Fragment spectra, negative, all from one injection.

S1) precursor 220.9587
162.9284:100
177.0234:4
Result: Ion formula C8H5Cl2O3-; adduct and structure open. What was isolated is the M+2 isotope of that ion. Elutes at 39.2 min. CE 35.

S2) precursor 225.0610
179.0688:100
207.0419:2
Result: Best ion formula, uncertain: C7H13O8-. A better scan would help confirm this. Some main peaks are unassigned, so the spectrum may be mixed. Elutes at 39.2 min. CE 35.

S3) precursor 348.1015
207.0610:100 C10H11N2OS-
304.0436:83
Result: Tentatively Ampicillin, CC1(C)SC2C(NC(=O)C(N)c3ccccc3)C(=O)N2C1C(=O)O or a related isomer (C16H19N3O4S, [M-H]-). A better scan would help confirm this. Elutes at 39.2 min. CE 35.
Candidates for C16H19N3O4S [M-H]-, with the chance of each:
  Ampicillin, CC1(C)SC2C(NC(=O)C(N)c3ccccc3)C(=O)N2C1C(=O)O, p=56%
  CC1(C)SC2CN(NC(=O)Cc3ccccc3)C(=O)N2C1C(=O)O, p=6%
  Penicillin T, CC1(C)SC2C(NC(=O)Cc3ccc(N)cc3)C(=O)N2C1C(=O)O, p=6%
  cephradine, CC1=C(C(=O)O)N2C(=O)C(NC(=O)C(N)C3=CCC=CC3)C2SC1, p=4%
  none of these, p=28%

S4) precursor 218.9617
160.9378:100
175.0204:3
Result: Best ion formula, uncertain: C8H5Cl2O3-. Some main peaks are unassigned, so the spectrum may be mixed. Elutes at 39.2 min. CE 35.

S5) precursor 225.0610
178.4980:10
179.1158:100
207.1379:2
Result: Best ion formula, uncertain: C7H13O8-. A better scan would help confirm this. Some main peaks are unassigned, so the spectrum may be mixed. Elutes at 39.2 min. CE 35.

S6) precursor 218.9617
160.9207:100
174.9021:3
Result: Ion formula C8H5Cl2O3-; adduct and structure open. A better scan would help confirm this. Some main peaks are unassigned, so the spectrum may be mixed. Elutes at 39.2 min. CE 35.

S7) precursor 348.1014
207.0377:100
304.0428:86 C13H10N3O4S- (C3H8 lost)
Result: Tentatively Ampicillin, CC1(C)SC2C(NC(=O)C(N)c3ccccc3)C(=O)N2C1C(=O)O or a related isomer (C16H19N3O4S, [M-H]-). A better scan would help confirm this. Elutes at 39.2 min. CE 35.
Candidates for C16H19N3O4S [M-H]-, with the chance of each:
  Ampicillin, CC1(C)SC2C(NC(=O)C(N)c3ccccc3)C(=O)N2C1C(=O)O, p=56%
  CC1(C)SC2CN(NC(=O)Cc3ccccc3)C(=O)N2C1C(=O)O, p=6%
  Penicillin T, CC1(C)SC2C(NC(=O)Cc3ccc(N)cc3)C(=O)N2C1C(=O)O, p=6%
  cephradine, CC1=C(C(=O)O)N2C(=O)C(NC(=O)C(N)C3=CCC=CC3)C2SC1, p=4%
  none of these, p=28%

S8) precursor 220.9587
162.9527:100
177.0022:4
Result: Ion formula C8H5Cl2O3-; adduct and structure open. What was isolated is the M+2 isotope of that ion. Elutes at 39.2 min. CE 35.

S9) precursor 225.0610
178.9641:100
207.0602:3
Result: Best ion formula, uncertain: C7H13O8-. A better scan would help confirm this. Some main peaks are unassigned, so the spectrum may be mixed. Elutes at 39.3 min. CE 35.

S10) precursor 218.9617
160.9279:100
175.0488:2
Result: Ion formula C8H5Cl2O3-; adduct and structure open. A better scan would help confirm this. Some main peaks are unassigned, so the spectrum may be mixed. Elutes at 39.3 min. CE 35.

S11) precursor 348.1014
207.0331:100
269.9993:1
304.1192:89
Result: Tentatively Ampicillin, CC1(C)SC2C(NC(=O)C(N)c3ccccc3)C(=O)N2C1C(=O)O or a related isomer (C16H19N3O4S, [M-H]-). A better scan would help confirm this. Elutes at 39.3 min. CE 35.
Candidates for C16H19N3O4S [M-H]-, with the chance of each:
  Ampicillin, CC1(C)SC2C(NC(=O)C(N)c3ccccc3)C(=O)N2C1C(=O)O, p=56%
  CC1(C)SC2CN(NC(=O)Cc3ccccc3)C(=O)N2C1C(=O)O, p=6%
  Penicillin T, CC1(C)SC2C(NC(=O)Cc3ccc(N)cc3)C(=O)N2C1C(=O)O, p=6%
  cephradine, CC1=C(C(=O)O)N2C(=O)C(NC(=O)C(N)C3=CCC=CC3)C2SC1, p=4%
  none of these, p=28%

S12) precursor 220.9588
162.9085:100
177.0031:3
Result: Best ion formula, uncertain: C8H5Cl2O3-. What was isolated is the M+2 isotope of that ion. Elutes at 39.3 min. CE 35.

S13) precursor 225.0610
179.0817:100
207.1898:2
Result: Best ion formula, uncertain: C7H13O8-. A better scan would help confirm this. Some main peaks are unassigned, so the spectrum may be mixed. Elutes at 39.3 min. CE 35.

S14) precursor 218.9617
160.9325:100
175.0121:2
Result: Ion formula C8H5Cl2O3-; adduct and structure open. A better scan would help confirm this. Some main peaks are unassigned, so the spectrum may be mixed. Elutes at 39.3 min. CE 35.

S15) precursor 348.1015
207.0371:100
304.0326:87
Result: Tentatively Ampicillin, CC1(C)SC2C(NC(=O)C(N)c3ccccc3)C(=O)N2C1C(=O)O or a related isomer (C16H19N3O4S, [M-H]-). A better scan would help confirm this. Elutes at 39.3 min. CE 35.
Candidates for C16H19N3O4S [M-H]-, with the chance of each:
  Ampicillin, CC1(C)SC2C(NC(=O)C(N)c3ccccc3)C(=O)N2C1C(=O)O, p=56%
  CC1(C)SC2CN(NC(=O)Cc3ccccc3)C(=O)N2C1C(=O)O, p=6%
  Penicillin T, CC1(C)SC2C(NC(=O)Cc3ccc(N)cc3)C(=O)N2C1C(=O)O, p=6%
  cephradine, CC1=C(C(=O)O)N2C(=O)C(NC(=O)C(N)C3=CCC=CC3)C2SC1, p=4%
  none of these, p=28%

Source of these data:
Listed for the study as a whole: Jatropha curcas, blank sample
Acquired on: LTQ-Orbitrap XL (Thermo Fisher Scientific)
Run details: isolate: KDRI2022_SE15_JC0003; tissue: fruit; organism: Jatropha curcas; dev stage: stage 3
Project: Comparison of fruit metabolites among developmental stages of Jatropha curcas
